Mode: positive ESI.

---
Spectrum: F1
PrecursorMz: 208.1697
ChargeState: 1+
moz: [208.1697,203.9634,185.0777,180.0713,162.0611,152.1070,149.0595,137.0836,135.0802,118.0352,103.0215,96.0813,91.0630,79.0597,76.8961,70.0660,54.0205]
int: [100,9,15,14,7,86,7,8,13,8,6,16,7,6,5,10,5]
annotation: ["precursor",null,null,null,null,"C9H14NO+ loss of C4H8",null,null,"C9H11O+ loss of C4H11N",null,null,"C6H10N+",null,null,null,"C4H8N+",null]
-> Tentative composition C13H22NO+. This spectrum alone may not be enough to confirm it. RT 0.6 min. CE 35.
Ranked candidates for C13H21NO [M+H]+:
- 12% 4-[2-(tert-butylamino)ethyl]-2-methylphenol, Cc1cc(CCNC(C)(C)C)ccc1O
- 88% not listed

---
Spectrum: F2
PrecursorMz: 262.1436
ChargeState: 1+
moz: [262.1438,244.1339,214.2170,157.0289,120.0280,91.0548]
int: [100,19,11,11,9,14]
annotation: ["precursor","C15H18NO2+ loss of H2O",null,null,null,"C7H7+"]
-> Tentative composition C15H20NO3+. RT 1.0 min. CE 35.
Ranked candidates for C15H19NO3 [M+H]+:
- 37% 2-(benzylcarbamoyl)cyclohexane-1-carboxylic acid, O=C(O)C1CCCCC1C(=O)NCc1ccccc1
- 5% O=CC1=CN2C(c3ccoc3)CCC(CO)C2CC1
- 58% not listed

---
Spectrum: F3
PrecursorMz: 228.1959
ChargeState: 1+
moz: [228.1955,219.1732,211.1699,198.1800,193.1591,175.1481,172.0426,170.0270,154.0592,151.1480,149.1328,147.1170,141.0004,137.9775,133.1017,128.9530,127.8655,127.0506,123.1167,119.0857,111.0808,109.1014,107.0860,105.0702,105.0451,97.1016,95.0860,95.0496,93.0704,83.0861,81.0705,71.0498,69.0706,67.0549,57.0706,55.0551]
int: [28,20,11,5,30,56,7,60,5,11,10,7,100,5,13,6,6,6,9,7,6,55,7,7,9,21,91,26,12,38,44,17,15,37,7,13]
annotation: ["precursor",null,"C13H23O2+ loss of NH3",null,"C13H21O+ loss of H2O + NH3","C13H19+ loss of 2 H2O + NH3",null,null,null,"C11H19+ loss of C2H7NO2","C11H17+ loss of C2H9NO2","C11H15+ loss of C2H11NO2",null,null,"C10H13+ loss of C3H13NO2",null,null,null,"C9H15+","C9H11+","C7H11O+","C8H13+","C8H11+","C8H9+",null,"C7H13+","C7H11+","C6H7O+","C7H9+","C6H11+","C6H9+","C4H7O+","C5H9+","C5H7+","C4H9+","C4H7+"]
-> Ion formula C13H26NO2+; adduct and structure open. RT 1.1 min. CE 35.

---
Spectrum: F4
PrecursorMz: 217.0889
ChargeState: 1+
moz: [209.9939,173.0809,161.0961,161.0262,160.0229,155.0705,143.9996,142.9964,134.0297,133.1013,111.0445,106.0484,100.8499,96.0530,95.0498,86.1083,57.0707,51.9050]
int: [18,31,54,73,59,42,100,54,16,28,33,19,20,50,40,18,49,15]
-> Precursor loses C4H8 to 161.0262. Fragments with one fitting formula: 155.0705 C8H11O3+, 111.0445 C6H7O2+, 95.0498 C6H7O+. No confident formula. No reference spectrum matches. The spectrum may be mixed. RT 1.2 min. CE 35.

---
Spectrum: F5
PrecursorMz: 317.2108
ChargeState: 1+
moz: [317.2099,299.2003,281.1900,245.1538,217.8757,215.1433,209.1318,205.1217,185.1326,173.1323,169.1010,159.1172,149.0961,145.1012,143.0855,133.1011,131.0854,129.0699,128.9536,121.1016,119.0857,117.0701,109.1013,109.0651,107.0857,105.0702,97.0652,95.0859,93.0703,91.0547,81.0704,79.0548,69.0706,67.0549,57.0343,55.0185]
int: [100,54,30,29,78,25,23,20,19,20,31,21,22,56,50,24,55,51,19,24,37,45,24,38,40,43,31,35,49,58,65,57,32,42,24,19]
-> Precursor loses H2O to 299.2003, 2 H2O to 281.1900. Fragments with one fitting formula: 159.1172 C12H15+, 149.0961 C10H13O+, 145.1012 C11H13+, 143.0855 C11H11+, 133.1011 C10H13+, 131.0854 C10H11+, 129.0699 C10H9+, 121.1016 C9H13+, 119.0857 C9H11+, 117.0701 C9H9+, 109.1013 C8H13+, 109.0651 C7H9O+, 107.0857 C8H11+, 105.0702 C8H9+, 97.0652 C6H9O+, 95.0859 C7H11+, 93.0703 C7H9+, 91.0547 C7H7+, 81.0704 C6H9+, 79.0548 C6H7+, 67.0549 C5H7+. No confident formula. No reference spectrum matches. RT 1.4 min. CE 35.

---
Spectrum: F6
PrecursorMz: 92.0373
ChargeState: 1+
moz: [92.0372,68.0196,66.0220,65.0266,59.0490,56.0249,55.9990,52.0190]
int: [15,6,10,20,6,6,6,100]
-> Precursor loses HCN to 65.0266. No confident formula. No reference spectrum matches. RT 2.0 min. CE 35.

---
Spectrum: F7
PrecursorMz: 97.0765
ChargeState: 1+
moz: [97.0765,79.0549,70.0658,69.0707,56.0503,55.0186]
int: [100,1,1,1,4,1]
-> Precursor loses HCN to 70.0658. No confident formula. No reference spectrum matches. RT 2.1 min. CE 35.

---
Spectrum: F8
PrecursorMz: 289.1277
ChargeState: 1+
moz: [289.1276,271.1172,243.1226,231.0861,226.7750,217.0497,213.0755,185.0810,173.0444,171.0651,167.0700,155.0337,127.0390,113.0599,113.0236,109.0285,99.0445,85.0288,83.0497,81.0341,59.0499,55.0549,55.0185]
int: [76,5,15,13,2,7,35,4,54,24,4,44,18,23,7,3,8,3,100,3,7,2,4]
annotation: ["precursor",null,"C12H19O5+ loss of CH2O2","C10H15O6+ loss of C3H6O",null,null,"C10H13O5+ loss of C3H8O2","C9H13O4+","C7H9O5+","C8H11O4+","C9H11O3+","C7H7O4+","C6H7O3+","C6H9O2+","C5H5O3+",null,"C5H7O2+",null,"C5H7O+",null,"C3H7O+",null,null]
-> C13H21O7+; most likely C13H20O7 as [M+H]+. No structure assigned. RT 2.3 min. CE 35.
Ranked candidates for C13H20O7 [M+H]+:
- 20% CC1(C)OCC(C2OC(=O)C3(CO)OC(C)(C)OC23)O1
- 8% CC1(C)OC2OC(COC=O)C3OC(C)(C)OC3C2O1
- 7% CC1(C)OCC(C2OC(=O)C(O)C3OC(C)(C)OC23)O1
- 65% not listed

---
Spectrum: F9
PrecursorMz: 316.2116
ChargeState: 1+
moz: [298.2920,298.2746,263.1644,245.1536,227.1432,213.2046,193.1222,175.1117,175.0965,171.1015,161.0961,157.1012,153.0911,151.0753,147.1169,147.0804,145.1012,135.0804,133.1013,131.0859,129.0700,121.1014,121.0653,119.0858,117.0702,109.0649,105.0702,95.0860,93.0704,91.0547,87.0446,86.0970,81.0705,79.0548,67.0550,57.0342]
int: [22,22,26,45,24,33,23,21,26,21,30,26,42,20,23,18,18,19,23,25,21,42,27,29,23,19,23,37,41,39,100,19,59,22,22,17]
annotation: [null,null,"C16H23O3+ loss of 2 H2O + NH3","C16H21O2+ loss of H9NO3","C16H19O+ loss of H11NO4",null,null,null,"C8H15O4+","C9H15O3+","C11H13O+","C12H13+","C9H13O2+","C9H11O2+","C11H15+","C10H11O+","C11H13+","C9H11O+","C10H13+","C10H11+","C10H9+","C9H13+","C8H9O+","C9H11+","C9H9+","C7H9O+","C8H9+","C7H11+","C7H9+","C7H7+","C4H7O2+",null,"C6H9+","C6H7+","C5H7+","C3H5O+"]
-> Tentative composition C16H30NO5+. RT 2.3 min. CE 35.

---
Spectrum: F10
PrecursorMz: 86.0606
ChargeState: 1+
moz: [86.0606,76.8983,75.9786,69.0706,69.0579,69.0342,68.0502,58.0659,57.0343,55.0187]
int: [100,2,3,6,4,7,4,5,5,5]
annotation: ["precursor",null,null,null,null,"C4H5O+ loss of NH3","C4H6N+ loss of H2O","C3H8N+ loss of CO","C3H5O+ loss of CH3N","C3H3O+ loss of CH5N"]
-> C4H8NO+; most likely C4H7NO as [M+H]+. No structure assigned. RT 2.5 min. CE 35.
Ranked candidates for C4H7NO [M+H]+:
- 7% cyclopropanecarboxamide, NC(=O)C1CC1
- 5% Methacrylamide, C=C(C)C(N)=O
- 4% 2-(aminomethyl)prop-2-enal, C=C(C=O)CN
- 3% 2-(aminomethyl)cyclopropan-1-one, NCC1CC1=O
- 81% not listed

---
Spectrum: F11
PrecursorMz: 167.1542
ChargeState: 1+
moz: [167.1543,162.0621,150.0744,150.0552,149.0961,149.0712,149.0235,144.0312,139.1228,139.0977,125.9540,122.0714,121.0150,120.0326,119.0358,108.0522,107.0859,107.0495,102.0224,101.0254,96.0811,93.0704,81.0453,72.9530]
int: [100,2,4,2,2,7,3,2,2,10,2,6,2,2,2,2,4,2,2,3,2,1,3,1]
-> Tentative composition C10H19N2+. May be an in-source fragment. The spectrum may be mixed. RT 2.9 min. CE 35.

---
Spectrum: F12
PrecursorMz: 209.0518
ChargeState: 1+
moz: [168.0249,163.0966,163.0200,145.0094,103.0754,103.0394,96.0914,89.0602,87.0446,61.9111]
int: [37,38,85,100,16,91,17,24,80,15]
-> Fragments with one fitting formula: 103.0394 C4H7O3+, 89.0602 C4H9O2+, 87.0446 C4H7O2+. No confident formula. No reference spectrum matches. The spectrum may be mixed. RT 3.6 min. CE 35.

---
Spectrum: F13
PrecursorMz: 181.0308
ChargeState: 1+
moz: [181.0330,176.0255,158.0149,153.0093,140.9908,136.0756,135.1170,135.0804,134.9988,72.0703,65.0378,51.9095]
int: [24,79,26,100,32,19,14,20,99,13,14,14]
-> No confident formula. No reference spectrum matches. The spectrum may be mixed. RT 4.2 min. CE 35.

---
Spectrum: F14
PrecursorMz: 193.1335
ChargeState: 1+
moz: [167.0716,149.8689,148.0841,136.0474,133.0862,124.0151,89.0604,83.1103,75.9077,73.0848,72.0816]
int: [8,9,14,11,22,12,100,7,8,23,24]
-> Tentative composition C11H17N2O+. Another ion of the same compound would help confirm this. Much of the strong signal is not assigned to this ion. The spectrum may be mixed. RT 4.6 min. CE 35.

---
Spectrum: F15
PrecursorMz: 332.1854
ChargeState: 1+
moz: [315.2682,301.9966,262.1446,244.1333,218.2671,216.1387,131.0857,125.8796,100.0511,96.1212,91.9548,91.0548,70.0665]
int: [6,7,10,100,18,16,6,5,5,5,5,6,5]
annotation: [null,null,"C15H20NO3+ loss of C4H6O","C15H18NO2+ loss of C4H8O2",null,"C14H18NO+","C10H11+",null,null,null,null,"C7H7+",null]
-> Tentative composition C19H26NO4+. RT 4.9 min. CE 35.

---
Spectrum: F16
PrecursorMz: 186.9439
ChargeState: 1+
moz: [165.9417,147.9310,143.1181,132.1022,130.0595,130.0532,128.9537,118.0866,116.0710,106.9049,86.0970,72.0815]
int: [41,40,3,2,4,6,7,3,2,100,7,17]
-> Reads as inorganic or metal-containing ion. RT 5.0 min. CE 35.

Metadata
Mass spectrometer: Q Exactive
Preparation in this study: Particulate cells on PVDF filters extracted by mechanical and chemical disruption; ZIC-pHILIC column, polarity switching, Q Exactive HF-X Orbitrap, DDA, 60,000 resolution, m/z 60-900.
Method: HILIC positive mode DDA
Run type: pooled QC
Sample metadata: chromatography: HILIC; SeQuant ZIC- pHILIC (150 x 2.1mm,5um); material: Marine particulate matter
Dataset: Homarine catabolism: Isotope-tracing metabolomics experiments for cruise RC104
